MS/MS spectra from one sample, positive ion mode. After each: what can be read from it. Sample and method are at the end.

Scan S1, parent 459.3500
strong (>30%): 165.0911 [C10H13O2+]
medium (5-30%): 69.0701 [C5H9+] 81.0700 [C6H9+] 95.0855 [C7H11+] 97.1022 [C7H13+] 119.0857 [C9H11+] 135.0807 [C9H11O+] 149.0962 [C10H13O+] 163.1139 164.0832 [C10H12O2+•] 166.0971 177.0912 [C11H13O2+] 191.1070 [C12H15O2+] 203.1077 [C13H15O2+] 205.1228 [C13H17O2+] 414.3486 441.3362 [C29H45O3+] 442.3430
-> Likely formula C29H46O4 ([M+H]+, ion C29H47O4+). Elutes at 5.9 min.

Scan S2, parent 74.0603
strong (>30%): 56.0500 [C3H6N+] 74.0603 [precursor]
weak (<5%): 57.0340 [C3H5O+] 57.0533 58.0292 [C2H4NO+] 59.0370
-> Likely formula C3H7NO ([M+H]+, ion C3H8NO+). Elutes at 5.9 min.
Possible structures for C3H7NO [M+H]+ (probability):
- Aminoacetone, CC(=O)CN (42%)
- Acetone oxime, CC(C)=NO (6%)
- N-Methylacetamide, CNC(C)=O (3%)
- 3-Aminopropanal, NCCC=O (3%)
- other (46%)

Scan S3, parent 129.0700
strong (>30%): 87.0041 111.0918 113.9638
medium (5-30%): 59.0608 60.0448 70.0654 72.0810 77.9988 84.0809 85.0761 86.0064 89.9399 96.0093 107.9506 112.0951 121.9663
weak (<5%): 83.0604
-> Not annotated. Elutes at 5.9 min.

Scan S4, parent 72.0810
strong (>30%): 72.0810 [precursor]
medium (5-30%): 55.0547 [C4H7+] 56.0499 [C3H6N+] 57.0578
weak (<5%): 54.0343 55.0183 70.0661
-> Likely formula C4H9N ([M+H]+, ion C4H10N+). Elutes at 5.9 min.
Possible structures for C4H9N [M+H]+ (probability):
- Pyrrolidine, C1CCNC1 (26%)
- 3-Buten-1-amine, C=CCCN (8%)
- cyclopropyl(methanidyl)azanium, [CH2-][NH2+]C1CC1 (3%)
- other (63%)

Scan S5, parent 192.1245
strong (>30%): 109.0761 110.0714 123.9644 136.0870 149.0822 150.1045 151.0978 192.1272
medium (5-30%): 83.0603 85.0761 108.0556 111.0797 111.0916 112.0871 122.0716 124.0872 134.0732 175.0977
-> Candidate ion formulas, none certain: C9H14N5+ (85% of fragment height). If C9H14N5+: fragment formulas: 175.0977 C9H11N4+, 151.0978 C7H11N4+, 149.0822 C7H9N4+, 136.0870 C7H10N3+, 124.0872 C6H10N3+, 122.0716 C6H8N3+, 112.0871 C5H10N3+, 111.0916 C6H11N2+, 110.0714 C5H8N3+, 109.0761 C6H9N2+, 108.0556 C5H6N3+, 85.0761 C4H9N2+, 83.0603 C4H7N2+. Mass differences fit NH3 to 175.0977. Elutes at 6.0 min.

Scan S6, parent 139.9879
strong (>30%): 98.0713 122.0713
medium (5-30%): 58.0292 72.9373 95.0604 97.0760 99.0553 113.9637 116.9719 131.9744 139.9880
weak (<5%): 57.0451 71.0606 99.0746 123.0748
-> No confident match or formula. Elutes at 6.0 min.

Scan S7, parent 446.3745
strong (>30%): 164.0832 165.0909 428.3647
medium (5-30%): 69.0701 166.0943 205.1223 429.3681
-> Candidate ion formulas, none certain: C27H48N3O2+ (79% of fragment height). The first would be C27H47N3O2 as [M+H]+. If C27H48N3O2+: fragment formulas: 428.3647 C27H46N3O+, 205.1223 C13H17O2+, 165.0909 C10H13O2+, 69.0701 C5H9+. Mass differences fit H2O to 428.3647. Elutes at 6.0 min.

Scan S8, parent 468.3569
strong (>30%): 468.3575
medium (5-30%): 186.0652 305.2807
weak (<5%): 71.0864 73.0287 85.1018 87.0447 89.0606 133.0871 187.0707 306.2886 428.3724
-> Candidate ion formulas, none certain: C29H46N3O2+ (81% of fragment height). By mass alone: 89.0606 C4H9O2+, 87.0447 C4H7O2+, 73.0287 C3H5O2+. Elutes at 6.0 min.

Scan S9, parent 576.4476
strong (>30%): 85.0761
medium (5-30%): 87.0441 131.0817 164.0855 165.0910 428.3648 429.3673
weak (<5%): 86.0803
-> By mass alone: 87.0441 C4H7O2+, 85.0761 C4H9N2+. Elutes at 6.0 min.

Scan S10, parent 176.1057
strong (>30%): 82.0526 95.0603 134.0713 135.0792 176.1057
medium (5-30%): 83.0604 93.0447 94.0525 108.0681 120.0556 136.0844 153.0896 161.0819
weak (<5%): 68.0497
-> Best ion formula, uncertain: C11H14NO+. This spectrum alone may not be enough to confirm it. Elutes at 6.0 min.

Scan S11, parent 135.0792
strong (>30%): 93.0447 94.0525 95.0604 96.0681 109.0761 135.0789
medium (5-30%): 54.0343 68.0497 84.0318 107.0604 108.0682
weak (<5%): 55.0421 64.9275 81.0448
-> Mass differences fit HCN to 108.0682. By mass alone: 107.0604 C6H7N2+, 95.0604 C5H7N2+, 93.0447 C5H5N2+, 68.0497 C4H6N+. Elutes at 6.0 min.

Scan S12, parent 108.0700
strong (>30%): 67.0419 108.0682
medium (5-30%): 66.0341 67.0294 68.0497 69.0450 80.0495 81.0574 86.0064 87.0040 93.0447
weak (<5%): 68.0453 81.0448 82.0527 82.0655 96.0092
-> By mass alone: 93.0447 C5H5N2+, 81.0448 C4H5N2+, 80.0495 C5H6N+, 69.0450 C3H5N2+, 68.0497 C4H6N+, 67.0294 C3H3N2+, 66.0341 C4H4N+. Elutes at 6.0 min.

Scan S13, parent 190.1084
strong (>30%): 149.0822 [C7H9N4+] 167.0066
medium (5-30%): 67.0294 [C3H3N2+] 80.0496 [C5H6N+] 107.0604 [C6H7N2+] 108.0558 [C5H6N3+] 109.0760 [C6H9N2+] 110.0715 [C5H8N3+] 121.9661 122.0714 [C6H8N3+] 123.9658 124.0871 [C6H10N3+] 125.9802 148.0869 [C8H10N3+] 148.9961 150.0903 173.0822 [C9H9N4+] 190.1118
-> Best ion formula, uncertain: C9H12N5+. Elutes at 6.0 min.

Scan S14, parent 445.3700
strong (>30%): 165.0910 [C10H13O2+] 428.3647 [C29H48O2+•]
medium (5-30%): 69.0701 [C5H9+] 83.0856 [C6H11+] 164.0831 [C10H12O2+•] 166.0942 205.1224 [C13H17O2+] 429.3685
weak (<5%): 149.0961 [C10H13O+] 427.3567 [C29H47O2+]
-> Likely formula C29H48O3 ([M+H]+, ion C29H49O3+). Elutes at 6.0 min.
Possible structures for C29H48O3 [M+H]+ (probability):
- Cc1c(C)c2c(c(C)c1O)CC(=O)C(C)(CCCC(C)CCCC(C)CCCC(C)C)O2 (17%)
- Cc1c(C)c2c(c(C)c1O)CCC(C)(CCCC(C)CCCC(C)CCCC1(C)CO1)O2 (in silico) (6%)
- other (77%)

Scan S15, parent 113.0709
strong (>30%): 70.0654 [C4H8N+] 83.0604 [C4H7N2+]
medium (5-30%): 54.0343 [C3H4N+] 58.0655 [C3H8N+] 60.0448 [C2H6NO+] 70.0528 71.0368 71.0606 [C3H7N2+] 72.0810 84.0637 85.0760 [C4H9N2+] 95.0603 [C5H7N2+] 96.0807 97.0760 113.0710 [precursor]
weak (<5%): 56.0499 [C3H6N+] 68.0497 [C4H6N+] 89.0019
-> Likely formula C5H8N2O ([M+H]+, ion C5H9N2O+). Elutes at 6.1 min.

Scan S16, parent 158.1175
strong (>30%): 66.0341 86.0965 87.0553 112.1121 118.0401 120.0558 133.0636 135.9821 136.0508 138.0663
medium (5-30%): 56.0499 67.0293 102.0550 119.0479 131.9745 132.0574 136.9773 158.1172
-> Composition C8H16NO2+; not identified further. Some main peaks are unassigned, so the spectrum may be mixed. Elutes at 6.1 min.

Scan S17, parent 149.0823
strong (>30%): 67.0294 [C3H3N2+]
medium (5-30%): 107.0603 [C6H7N2+] 108.0682 [C6H8N2+•] 109.0764 [C6H9N2+] 111.0791 149.0822 [precursor]
weak (<5%): 68.0327 110.0714 [C5H8N3+] 122.0714 [C6H8N3+]
-> Likely formula C7H8N4 ([M+H]+, ion C7H9N4+). Elutes at 6.1 min.
Possible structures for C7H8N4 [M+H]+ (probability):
- (2,6-dimethylpyrimidin-4-yl)cyanamide, Cc1cc(NC#N)nc(C)n1 (22%)
- (4,6-Dimethylpyrimidin-2-yl)cyanamide, Cc1cc(C)nc(NC#N)n1 (14%)
- 5,7-dimethyl-[1,2,4]triazolo[1,5-a]pyrimidine, Cc1cc(C)n2ncnc2n1 (10%)
- other (54%)

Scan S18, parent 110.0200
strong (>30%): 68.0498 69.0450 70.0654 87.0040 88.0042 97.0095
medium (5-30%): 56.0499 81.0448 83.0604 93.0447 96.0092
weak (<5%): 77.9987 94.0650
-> Unassigned. Elutes at 6.1 min.

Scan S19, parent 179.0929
strong (>30%): 137.0823 [C6H9N4+]
medium (5-30%): 68.0497 [C4H6N+] 95.0603 [C5H7N2+] 96.0555 [C4H6N3+] 110.0713 [C5H8N3+] 111.9683 116.9719 120.0557 [C6H6N3+] 136.0871 [C7H10N3+] 138.0862 179.0927 [precursor]
weak (<5%): 138.1022
-> Likely formula C8H10N4O ([M+H]+, ion C8H11N4O+). Elutes at 6.1 min.

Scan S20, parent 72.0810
strong (>30%): 72.0810 [precursor]
medium (5-30%): 55.0547 [C4H7+] 56.0499 [C3H6N+] 57.0577
weak (<5%): 54.0343 55.0183 70.0660
-> Likely formula C4H9N ([M+H]+, ion C4H10N+). Elutes at 6.1 min.
Possible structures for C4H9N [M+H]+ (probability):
- Pyrrolidine, C1CCNC1 (26%)
- 3-Buten-1-amine, C=CCCN (8%)
- cyclopropyl(methanidyl)azanium, [CH2-][NH2+]C1CC1 (3%)
- other (63%)

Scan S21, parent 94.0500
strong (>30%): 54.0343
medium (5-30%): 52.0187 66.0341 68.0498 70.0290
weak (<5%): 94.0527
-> Not annotated. Elutes at 6.1 min.

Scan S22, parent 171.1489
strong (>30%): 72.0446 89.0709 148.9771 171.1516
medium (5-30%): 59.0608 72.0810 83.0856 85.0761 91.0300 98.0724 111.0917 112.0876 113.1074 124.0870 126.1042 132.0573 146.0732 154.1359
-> By mass alone: 113.1074 C6H13N2+, 111.0917 C6H11N2+, 89.0709 C3H9N2O+, 85.0761 C4H9N2+, 83.0856 C6H11+, 72.0810 C4H10N+, 72.0446 C3H6NO+, 59.0608 C2H7N2+. Elutes at 6.2 min.

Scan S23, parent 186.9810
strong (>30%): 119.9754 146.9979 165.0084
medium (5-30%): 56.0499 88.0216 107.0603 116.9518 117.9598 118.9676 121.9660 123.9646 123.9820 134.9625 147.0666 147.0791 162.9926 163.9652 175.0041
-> Unassigned. Elutes at 6.2 min.

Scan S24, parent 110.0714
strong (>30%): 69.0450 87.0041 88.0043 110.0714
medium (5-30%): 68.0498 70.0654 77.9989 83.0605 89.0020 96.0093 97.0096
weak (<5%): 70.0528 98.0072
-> Composition C5H8N3+; not identified further. This scan alone may not settle the call. Elutes at 6.2 min.

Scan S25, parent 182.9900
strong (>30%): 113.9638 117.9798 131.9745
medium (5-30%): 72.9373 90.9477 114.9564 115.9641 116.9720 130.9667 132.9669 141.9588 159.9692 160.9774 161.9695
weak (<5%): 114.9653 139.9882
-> Reads as inorganic or metal-containing ion. Elutes at 6.2 min.

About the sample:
Source: Mus musculus
Instrument: Q Exactive
Sample metadata: genotype: Ldlr knockout; material: feces; health: obstructive sleep apnea model; method: RPLC positive mode Q Exactive; treatment: intermittent hypoxia and hypercapnia; time: age 13.5 weeks; medium: high-fat diet
Project: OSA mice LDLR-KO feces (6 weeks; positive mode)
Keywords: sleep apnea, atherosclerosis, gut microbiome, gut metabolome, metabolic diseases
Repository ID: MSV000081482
